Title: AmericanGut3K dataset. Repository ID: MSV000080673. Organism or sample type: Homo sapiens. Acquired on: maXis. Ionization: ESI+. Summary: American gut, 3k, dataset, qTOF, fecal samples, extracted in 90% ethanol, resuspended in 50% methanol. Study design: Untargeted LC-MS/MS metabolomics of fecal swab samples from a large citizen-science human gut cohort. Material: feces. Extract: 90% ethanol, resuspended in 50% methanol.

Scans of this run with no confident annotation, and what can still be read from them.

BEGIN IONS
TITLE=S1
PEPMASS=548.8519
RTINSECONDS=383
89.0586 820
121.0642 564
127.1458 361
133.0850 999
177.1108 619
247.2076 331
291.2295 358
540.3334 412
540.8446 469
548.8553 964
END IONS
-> Small ions: 89.0586 C4H9O2+.

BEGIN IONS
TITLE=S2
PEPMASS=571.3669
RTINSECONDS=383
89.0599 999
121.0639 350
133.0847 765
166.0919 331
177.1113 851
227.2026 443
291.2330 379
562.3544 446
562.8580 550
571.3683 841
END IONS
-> Ion formula probably C27H55O12+. A better scan would help confirm this.

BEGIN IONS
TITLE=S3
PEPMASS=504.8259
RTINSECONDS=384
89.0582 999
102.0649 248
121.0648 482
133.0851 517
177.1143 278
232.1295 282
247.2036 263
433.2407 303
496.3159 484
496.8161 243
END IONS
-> Small ions: 121.0648 C8H9O+, 102.0649 C3H8N3O+.

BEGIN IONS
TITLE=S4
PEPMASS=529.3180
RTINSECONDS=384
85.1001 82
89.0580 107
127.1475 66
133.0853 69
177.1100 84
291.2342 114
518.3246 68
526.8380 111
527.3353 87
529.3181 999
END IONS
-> Small ions: 127.1475 C9H19+, 85.1001 C6H13+.

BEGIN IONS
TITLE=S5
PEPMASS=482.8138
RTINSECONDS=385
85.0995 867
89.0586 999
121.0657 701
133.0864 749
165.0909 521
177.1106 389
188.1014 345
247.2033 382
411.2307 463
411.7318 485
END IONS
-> Small ions: 133.0864 C6H13O3+, 89.0586 C4H9O2+.

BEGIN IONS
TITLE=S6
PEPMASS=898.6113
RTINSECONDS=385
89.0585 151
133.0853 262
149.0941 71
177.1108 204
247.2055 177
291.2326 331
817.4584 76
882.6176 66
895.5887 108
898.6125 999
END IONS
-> [M+NH4]+ of C45H84O16; best candidate, uncertain: CCCCCCCCCc1ccc(OCCOCCOCCOCCOCCOCCOCCOCCOCCOCCOCCOCCOCCOCCOCCO)cc1.
Candidates for C45H84O16 [M+NH4]+, with the chance of each: CCCCCCCCCc1ccc(OCCOCCOCCOCCOCCOCCOCCOCCOCCOCCOCCOCCOCCOCCOCCO)cc1, p=0.56; none of these, p=0.44

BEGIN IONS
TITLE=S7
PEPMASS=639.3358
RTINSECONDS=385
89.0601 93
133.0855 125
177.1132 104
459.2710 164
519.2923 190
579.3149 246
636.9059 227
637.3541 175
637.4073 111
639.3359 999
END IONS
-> Losses from the precursor: C2H4O2 to 579.3149, C6H12O6 to 459.2710. Ion formula probably C31H52NaO12+. A better scan would help confirm this.
Candidates for C31H52O12 [M+Na]+, with the chance of each: CCCCCCCCCCCCCC(=O)OCC(O)CC1OC(COC(C)=O)C(OC(C)=O)C(OC(C)=O)C1OC(C)=O, p=0.07; CCCCCC(C=CC1C(OC(C)=O)CC(OC2OC(CO)C(O)C(O)C2O)C1CCCCCCC(=O)OC)OC(C)=O (in silico), p=0.03; none of these, p=0.90

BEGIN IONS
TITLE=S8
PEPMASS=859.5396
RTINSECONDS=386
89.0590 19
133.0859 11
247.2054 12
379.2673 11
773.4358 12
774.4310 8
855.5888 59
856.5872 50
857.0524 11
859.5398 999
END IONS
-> Ion formula probably C43H80NaO15+. A better scan would help confirm this.

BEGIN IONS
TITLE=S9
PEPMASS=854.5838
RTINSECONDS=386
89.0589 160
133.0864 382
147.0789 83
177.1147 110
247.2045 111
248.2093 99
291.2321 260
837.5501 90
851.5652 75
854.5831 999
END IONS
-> Ion formula probably C43H84NO15+.

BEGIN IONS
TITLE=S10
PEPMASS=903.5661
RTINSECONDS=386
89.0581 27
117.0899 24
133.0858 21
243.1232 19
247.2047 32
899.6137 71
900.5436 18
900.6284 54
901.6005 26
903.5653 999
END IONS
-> Ion formula probably C45H84NaO16+. This ion alone may not settle the call.

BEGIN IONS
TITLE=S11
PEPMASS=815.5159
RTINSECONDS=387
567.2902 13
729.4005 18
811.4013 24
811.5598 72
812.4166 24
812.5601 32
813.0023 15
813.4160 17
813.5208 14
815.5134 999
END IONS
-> Ion formula probably C41H76NaO14+. This ion alone may not settle the call.

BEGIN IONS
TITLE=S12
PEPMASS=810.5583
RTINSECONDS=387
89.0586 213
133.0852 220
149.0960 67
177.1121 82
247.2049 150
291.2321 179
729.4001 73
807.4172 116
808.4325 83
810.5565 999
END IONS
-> Ion formula probably C41H80NO14+. A better scan would help confirm this.

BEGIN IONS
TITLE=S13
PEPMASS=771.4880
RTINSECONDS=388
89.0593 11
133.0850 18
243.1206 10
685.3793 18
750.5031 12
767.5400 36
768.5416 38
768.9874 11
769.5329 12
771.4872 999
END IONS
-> Ion formula probably C39H72NaO13+.

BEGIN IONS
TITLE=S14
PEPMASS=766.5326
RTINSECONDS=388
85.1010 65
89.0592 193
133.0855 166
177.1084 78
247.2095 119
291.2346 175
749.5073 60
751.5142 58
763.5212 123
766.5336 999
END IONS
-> Losses from the precursor: NH3 to 749.5073. Ion formula probably C39H76NO13+. A better scan would help confirm this.

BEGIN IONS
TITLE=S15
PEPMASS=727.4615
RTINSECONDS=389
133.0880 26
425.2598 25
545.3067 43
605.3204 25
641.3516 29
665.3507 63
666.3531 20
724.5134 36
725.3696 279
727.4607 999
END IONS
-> Ion formula probably C37H68NaO12+. This ion alone may not settle the call.
